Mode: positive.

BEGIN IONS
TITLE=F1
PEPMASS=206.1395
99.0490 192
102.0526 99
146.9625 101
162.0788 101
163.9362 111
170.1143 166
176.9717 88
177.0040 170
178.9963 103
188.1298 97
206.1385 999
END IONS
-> Best ion formula, uncertain: C9H20NO4+. Observed at 156 s.

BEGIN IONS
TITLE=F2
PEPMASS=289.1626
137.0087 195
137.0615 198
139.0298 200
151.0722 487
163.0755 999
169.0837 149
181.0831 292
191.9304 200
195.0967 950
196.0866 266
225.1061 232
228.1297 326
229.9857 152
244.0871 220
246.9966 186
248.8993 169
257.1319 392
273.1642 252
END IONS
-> Ion formula C10H21N6O4+; adduct and structure open. A better scan would help confirm this. Observed at 139 s.

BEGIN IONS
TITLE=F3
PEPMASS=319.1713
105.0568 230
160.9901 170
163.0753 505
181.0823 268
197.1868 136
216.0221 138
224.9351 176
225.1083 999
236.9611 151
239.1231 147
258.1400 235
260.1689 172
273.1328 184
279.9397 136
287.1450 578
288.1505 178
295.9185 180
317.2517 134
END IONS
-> Likely formula C11H22N6O5 ([M+H]+, ion C11H23N6O5+). A better scan would help confirm this. Confidence 0.74. Observed at 161 s.
Candidates for C11H22N6O5 [M+H]+, with the chance of each: COCN(CO)c1nc(NCO)nc(N(COC)COC)n1, p=28% | COCNc1nc(N(CO)COC)nc(N(CO)COC)n1, p=17% | none of these, p=55%
Peaks: 105.0568 = C7H7N+• | 181.0823 = C5H13N2O5+ | 225.1083 = C8H13N6O2+ | 287.1450 = C10H19N6O4+

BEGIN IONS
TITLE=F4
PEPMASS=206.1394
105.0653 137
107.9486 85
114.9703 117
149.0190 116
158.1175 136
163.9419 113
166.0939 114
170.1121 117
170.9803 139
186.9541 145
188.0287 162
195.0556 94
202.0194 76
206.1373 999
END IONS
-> Ion formula C9H20NO4+; adduct and structure open. A better scan would help confirm this. Observed at 125 s.

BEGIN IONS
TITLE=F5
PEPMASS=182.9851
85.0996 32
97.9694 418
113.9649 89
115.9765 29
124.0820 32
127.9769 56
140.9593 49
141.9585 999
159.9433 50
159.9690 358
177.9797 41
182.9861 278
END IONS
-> Likely inorganic or metal-containing ion. Confidence 0.80. Observed at 157 s.

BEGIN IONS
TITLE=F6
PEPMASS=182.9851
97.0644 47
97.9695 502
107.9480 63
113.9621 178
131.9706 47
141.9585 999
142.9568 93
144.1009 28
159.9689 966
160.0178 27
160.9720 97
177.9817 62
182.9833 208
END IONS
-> Likely inorganic or metal-containing ion. Confidence 0.80. Observed at 120 s.

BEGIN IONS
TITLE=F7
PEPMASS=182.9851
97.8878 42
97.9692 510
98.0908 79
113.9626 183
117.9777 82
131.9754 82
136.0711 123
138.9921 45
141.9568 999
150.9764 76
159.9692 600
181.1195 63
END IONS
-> Likely inorganic or metal-containing ion. Confidence 0.80. Observed at 156 s.

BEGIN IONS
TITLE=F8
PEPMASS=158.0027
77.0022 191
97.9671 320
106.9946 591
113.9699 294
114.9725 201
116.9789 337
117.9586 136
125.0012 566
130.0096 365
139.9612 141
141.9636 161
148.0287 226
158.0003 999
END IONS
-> Likely inorganic or metal-containing ion. A better scan would help confirm this. Confidence 0.77. Observed at 157 s.

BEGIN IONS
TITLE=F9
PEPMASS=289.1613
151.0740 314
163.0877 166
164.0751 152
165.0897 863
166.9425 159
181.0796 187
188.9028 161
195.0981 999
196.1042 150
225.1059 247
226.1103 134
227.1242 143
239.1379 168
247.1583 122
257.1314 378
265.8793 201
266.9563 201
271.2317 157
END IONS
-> Likely COCN(CO)c1nc(N)nc(N(COC)COC)n1 (C10H20N6O4, [M+H]+). Observed at 143 s.

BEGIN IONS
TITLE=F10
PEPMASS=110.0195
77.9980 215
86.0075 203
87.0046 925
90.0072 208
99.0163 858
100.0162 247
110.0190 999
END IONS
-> Likely magnesium adduct ion: MgC2H7O2Na+. Confidence 0.81. Observed at 124 s.

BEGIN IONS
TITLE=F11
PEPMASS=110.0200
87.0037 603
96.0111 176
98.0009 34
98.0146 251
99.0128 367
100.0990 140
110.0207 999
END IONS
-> Likely magnesium adduct ion: MgC2H7O2Na+. A better scan would help confirm this. Confidence 0.79. Observed at 118 s.

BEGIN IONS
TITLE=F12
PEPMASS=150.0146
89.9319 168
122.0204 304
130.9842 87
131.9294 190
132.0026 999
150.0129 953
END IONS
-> Losses from the precursor: H2O to 132.0026, CO to 122.0204. Observed at 120 s.

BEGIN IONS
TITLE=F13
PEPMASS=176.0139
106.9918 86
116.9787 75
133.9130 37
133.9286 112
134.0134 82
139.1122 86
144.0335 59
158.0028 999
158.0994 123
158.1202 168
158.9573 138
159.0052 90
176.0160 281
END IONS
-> Likely iron adduct ion: FeC5H12O3+. A better scan would help confirm this. Confidence 0.72. Observed at 134 s.

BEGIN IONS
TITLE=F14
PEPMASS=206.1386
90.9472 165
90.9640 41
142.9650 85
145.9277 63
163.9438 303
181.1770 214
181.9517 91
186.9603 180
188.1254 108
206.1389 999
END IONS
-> Best ion formula, uncertain: C9H20NO4+. A better scan would help confirm this. Observed at 126 s.

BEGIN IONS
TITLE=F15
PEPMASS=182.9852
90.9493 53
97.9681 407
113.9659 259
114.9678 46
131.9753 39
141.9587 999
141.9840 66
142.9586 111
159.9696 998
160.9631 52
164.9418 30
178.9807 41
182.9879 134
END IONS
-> Likely inorganic or metal-containing ion. Confidence 0.80. Observed at 121 s.

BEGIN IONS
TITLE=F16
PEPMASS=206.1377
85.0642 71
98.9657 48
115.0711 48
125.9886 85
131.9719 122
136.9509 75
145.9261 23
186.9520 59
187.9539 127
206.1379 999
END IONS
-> Best ion formula, uncertain: C9H20NO4+. A better scan would help confirm this. Observed at 153 s.

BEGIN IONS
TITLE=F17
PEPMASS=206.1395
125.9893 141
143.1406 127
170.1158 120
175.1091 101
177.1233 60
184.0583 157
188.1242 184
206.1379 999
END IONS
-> Best ion formula, uncertain: C9H20NO4+. Observed at 158 s.

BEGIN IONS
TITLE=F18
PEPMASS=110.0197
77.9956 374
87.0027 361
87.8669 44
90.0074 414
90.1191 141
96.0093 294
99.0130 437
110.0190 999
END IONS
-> Likely magnesium adduct ion: MgC2H7O2Na+. A better scan would help confirm this. Confidence 0.78. Observed at 131 s.

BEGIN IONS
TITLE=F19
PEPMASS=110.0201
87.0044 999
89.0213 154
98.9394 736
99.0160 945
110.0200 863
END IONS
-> Likely magnesium adduct ion: MgC2H7O2Na+. A better scan would help confirm this. Confidence 0.80. Observed at 120 s.

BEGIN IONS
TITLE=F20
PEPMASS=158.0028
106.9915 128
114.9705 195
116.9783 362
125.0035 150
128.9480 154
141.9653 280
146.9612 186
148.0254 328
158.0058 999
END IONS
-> Likely inorganic or metal-containing ion. A better scan would help confirm this. Confidence 0.78. Observed at 156 s.

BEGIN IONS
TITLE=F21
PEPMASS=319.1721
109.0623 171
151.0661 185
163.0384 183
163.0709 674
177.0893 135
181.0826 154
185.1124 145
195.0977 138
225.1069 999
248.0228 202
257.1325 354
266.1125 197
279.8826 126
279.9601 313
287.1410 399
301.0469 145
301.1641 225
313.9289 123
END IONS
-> Best ion formula, uncertain: C11H23N6O5+. Observed at 160 s.

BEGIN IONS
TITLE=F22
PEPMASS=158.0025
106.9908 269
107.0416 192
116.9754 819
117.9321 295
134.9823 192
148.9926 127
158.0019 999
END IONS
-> Likely inorganic or metal-containing ion. A better scan would help confirm this. Confidence 0.77. Observed at 153 s.

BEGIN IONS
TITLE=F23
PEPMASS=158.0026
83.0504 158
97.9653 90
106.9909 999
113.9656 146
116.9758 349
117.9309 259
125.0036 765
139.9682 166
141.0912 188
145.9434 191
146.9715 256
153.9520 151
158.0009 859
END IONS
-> Candidate ion formulas, none certain: C4H4N3O2S+, score 0.31. Observed at 120 s.

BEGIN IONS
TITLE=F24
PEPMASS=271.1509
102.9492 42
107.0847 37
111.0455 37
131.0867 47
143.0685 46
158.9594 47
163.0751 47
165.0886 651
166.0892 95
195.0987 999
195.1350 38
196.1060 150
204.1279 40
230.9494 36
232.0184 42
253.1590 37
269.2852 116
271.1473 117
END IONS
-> Best ion formula, uncertain: C10H19N6O3+. Another ion of the same compound would help confirm this. Confidence 0.84. Observed at 162 s.
Peaks: 165.0886 = C6H9N6+ | 195.0987 = C7H11N6O+ | 196.1060 = C7H12N6O+•

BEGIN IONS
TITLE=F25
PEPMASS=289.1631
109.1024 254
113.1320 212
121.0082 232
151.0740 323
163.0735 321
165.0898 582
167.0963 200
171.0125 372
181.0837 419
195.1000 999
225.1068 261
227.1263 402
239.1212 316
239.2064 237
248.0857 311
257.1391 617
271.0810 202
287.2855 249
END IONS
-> Ion formula C10H21N6O4+; adduct and structure open. A better scan would help confirm this. Observed at 140 s.

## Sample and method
Species: Homo sapiens
MS platform: maXis
Dentition stage: Mixed
Method: C18 reverse phase, ESI positive, maXis
Extract: methanol-water (4:1)
Material: saliva
Clinical group: severe dental caries
Study: Children Saliva
Keywords: Saliva Childhood Caries Health
